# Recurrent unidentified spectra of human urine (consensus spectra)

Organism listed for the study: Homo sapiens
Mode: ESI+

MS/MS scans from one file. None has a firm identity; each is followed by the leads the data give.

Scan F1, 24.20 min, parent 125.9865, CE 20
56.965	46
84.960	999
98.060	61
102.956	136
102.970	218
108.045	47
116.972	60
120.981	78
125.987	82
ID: Reads as calcium adduct ion (CaC3H4NO2+). Estimated probability 0.65.

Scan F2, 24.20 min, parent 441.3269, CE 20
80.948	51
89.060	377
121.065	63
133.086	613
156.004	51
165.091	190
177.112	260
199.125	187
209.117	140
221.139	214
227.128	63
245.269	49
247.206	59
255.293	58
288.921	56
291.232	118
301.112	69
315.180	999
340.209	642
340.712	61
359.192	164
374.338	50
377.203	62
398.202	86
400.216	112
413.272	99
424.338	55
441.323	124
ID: Low-mass fragments fit 133.086 C6H13O3+, 121.065 C8H9O+, 89.060 C4H9O2+.

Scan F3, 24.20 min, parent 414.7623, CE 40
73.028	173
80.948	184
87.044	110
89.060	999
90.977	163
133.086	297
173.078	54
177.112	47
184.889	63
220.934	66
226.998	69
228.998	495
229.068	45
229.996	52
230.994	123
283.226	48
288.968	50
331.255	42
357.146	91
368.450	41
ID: Low-mass fragments fit 133.086 C6H13O3+, 89.060 C4H9O2+, 87.044 C4H7O2+, 73.028 C3H5O2+.

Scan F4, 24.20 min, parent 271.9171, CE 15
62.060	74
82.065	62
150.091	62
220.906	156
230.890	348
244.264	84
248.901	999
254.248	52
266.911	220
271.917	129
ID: Reads as inorganic or metal-containing ion. Estimated probability 0.80.

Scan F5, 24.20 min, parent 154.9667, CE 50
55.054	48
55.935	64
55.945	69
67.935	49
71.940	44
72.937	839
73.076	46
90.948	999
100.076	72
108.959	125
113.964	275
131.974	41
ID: Reads as inorganic or metal-containing ion. Estimated probability 0.80.

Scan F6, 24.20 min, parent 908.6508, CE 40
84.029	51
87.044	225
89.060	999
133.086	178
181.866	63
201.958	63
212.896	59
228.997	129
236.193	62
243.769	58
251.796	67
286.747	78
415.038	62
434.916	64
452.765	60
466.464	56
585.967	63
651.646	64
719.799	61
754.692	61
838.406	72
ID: Low-mass fragments fit 133.086 C6H13O3+, 89.060 C4H9O2+, 87.044 C4H7O2+.

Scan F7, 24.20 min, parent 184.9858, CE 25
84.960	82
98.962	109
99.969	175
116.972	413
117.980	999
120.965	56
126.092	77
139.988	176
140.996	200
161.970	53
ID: Reads as inorganic or metal-containing ion. Estimated probability 0.80.

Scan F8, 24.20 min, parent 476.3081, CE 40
66.960	54
67.940	58
73.070	58
80.948	264
89.060	999 C4H9O2+ (*CCOCCO)
90.977	82
96.059	54
128.108	53
133.086	350 C6H13O3+ (*CCOCCOCCO)
142.945	56
152.854	53
280.724	42
330.716	58
336.168	54
345.383	62
345.405	60
350.735	59
407.161	178
ID: Likely decaethylene glycol, OCCOCCOCCOCCOCCOCCOCCOCCOCCOCCO (C20H42O11, [M+NH4]+). A better scan would help confirm this. Estimated probability 0.79.
Chance of each structure for C20H42O11 [M+NH4]+: decaethylene glycol, OCCOCCOCCOCCOCCOCCOCCOCCOCCOCCO, p=79%; COC(COCCOCCOCCOCCOCCOCCOCCOCCO)OC, p=3%; something else, p=18%

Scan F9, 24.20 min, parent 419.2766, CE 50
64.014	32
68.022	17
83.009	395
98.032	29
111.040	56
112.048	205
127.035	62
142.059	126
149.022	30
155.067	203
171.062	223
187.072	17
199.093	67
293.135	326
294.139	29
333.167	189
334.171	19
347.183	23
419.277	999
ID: Ion formula probably C23H40NaO5+. A better scan would help confirm this.

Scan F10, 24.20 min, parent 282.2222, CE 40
134.097	628 C9H12N+ loss of C11H16
210.128	63 C15H16N+ loss of C5H12
211.136	156 C15H17N+•
282.222	999 C20H28N+ precursor
ID: [M+H]+ of C20H27N; best candidate, uncertain: N-phenyl-4-(2,4,4-trimethylpentan-2-yl)aniline, CC(C)(C)CC(C)(C)c1ccc(Nc2ccccc2)cc1. Likely class: Benzene and substituted derivatives. Estimated probability 0.56.
Chance of each structure for C20H27N [M+H]+: N-phenyl-4-(2,4,4-trimethylpentan-2-yl)aniline, CC(C)(C)CC(C)(C)c1ccc(Nc2ccccc2)cc1, p=56%; DBDPA, CC(C)(C)c1ccc(Nc2ccc(C(C)(C)C)cc2)cc1, p=10%; 4-(2-methylheptan-2-yl)-N-phenylaniline, CCCCCC(C)(C)c1ccc(Nc2ccccc2)cc1, p=6%; something else, p=28%

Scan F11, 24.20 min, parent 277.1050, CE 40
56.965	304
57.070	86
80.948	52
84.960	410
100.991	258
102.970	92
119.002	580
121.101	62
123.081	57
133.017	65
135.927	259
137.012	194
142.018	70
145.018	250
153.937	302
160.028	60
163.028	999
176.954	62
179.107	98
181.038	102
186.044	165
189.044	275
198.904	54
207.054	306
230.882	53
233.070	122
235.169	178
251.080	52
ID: Composition C10H22KO6+; not identified further. Another ion of the same compound would help confirm this. Much of the strong signal is not assigned to this ion.

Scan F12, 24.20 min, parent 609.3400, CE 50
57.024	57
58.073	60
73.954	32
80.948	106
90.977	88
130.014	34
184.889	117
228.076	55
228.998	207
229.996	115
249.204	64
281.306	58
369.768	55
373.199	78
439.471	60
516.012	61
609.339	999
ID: Ion formula probably C34H50NaO8+. A better scan would help confirm this.

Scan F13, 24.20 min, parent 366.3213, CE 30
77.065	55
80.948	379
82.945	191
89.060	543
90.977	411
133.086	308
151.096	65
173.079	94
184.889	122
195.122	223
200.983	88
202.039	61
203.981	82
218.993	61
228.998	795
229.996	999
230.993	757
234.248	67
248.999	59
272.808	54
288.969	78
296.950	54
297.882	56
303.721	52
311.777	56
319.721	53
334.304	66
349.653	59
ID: Low-mass fragments fit 151.096 C6H15O4+, 133.086 C6H13O3+, 89.060 C4H9O2+.

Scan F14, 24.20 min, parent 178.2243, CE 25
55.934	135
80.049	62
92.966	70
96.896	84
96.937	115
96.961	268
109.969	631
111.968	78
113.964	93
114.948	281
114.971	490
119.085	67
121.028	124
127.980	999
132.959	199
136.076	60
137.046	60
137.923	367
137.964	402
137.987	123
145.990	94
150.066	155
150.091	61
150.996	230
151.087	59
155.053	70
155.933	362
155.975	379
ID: No confident match or formula.

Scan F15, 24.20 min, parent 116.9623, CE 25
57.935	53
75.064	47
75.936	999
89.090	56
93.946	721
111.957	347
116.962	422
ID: Reads as inorganic or metal-containing ion. Estimated probability 0.80.

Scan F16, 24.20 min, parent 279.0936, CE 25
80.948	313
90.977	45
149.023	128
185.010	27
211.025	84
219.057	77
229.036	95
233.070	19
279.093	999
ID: Composition C18H16OP+; not identified further.

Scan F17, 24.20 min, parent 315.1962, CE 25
84.960	44
144.957	80
144.992	73
147.081	44 C10H11O+ loss of C10H16O2
162.968	74
163.003	69
187.112	999 C13H15O+ loss of C7H12O2
199.112	57 C14H15O+ loss of C6H12O2
205.894	58
213.128	48 C15H17O+ loss of C5H10O2
214.918	57
223.904	226
224.922	40
227.144	71 C16H19O+ loss of C4H8O2
232.929	88
233.889	148
241.915	95
250.902	103
251.900	425
269.191	193 C19H25O+ loss of CH2O2
269.910	192
309.901	61
315.196	653 C20H27O3+ precursor
ID: [M+H]+ of C20H26O3; probably CC(C)c1ccc2c(c1)C(=O)CC1C(C)(C(=O)O)CCCC21C or a near isomer. Likely class: Prenol lipids. Estimated probability 0.73.
Chance of each structure for C20H26O3 [M+H]+: CC(C)c1ccc2c(c1)C(=O)CC1C(C)(C(=O)O)CCCC21C, p=14%; CC(C)c1ccc2c(c1)C(=O)CC1C(C)(OC=O)CCCC21C, p=4%; C=CCOc1ccc2c(c1)C1(C)CCCC(C)(C(=O)O)C1CC2, p=3%; something else, p=79%

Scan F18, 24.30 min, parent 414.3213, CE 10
67.954	63
70.947	55
80.948	81
85.949	49
89.060	62
118.947	60
133.086	79
153.871	60
169.922	60
221.138	53
226.905	59
226.952	131
228.999	206
230.994	61
271.154	473 C14H23O5+ loss of C9H21N
278.894	116
288.923	309
328.923	97
345.205	48
346.790	83
346.911	78
373.347	61
397.295	999 C23H41O5+ loss of NH3
406.248	102
414.325	178 C23H44NO5+ precursor
ID: Ion formula probably C23H44NO5+. Estimated probability 0.54.
Chance of each structure for C23H40O5 [M+NH4]+: nonoxynol 4, CCCCCCCCCc1ccc(OCCOCCOCCOCCO)cc1, p=14%; something else, p=86%

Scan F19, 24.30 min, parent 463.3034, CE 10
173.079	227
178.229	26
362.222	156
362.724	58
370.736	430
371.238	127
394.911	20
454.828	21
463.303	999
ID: Composition C25H44NaO6+; not identified further. Another ion of the same compound would help confirm this.
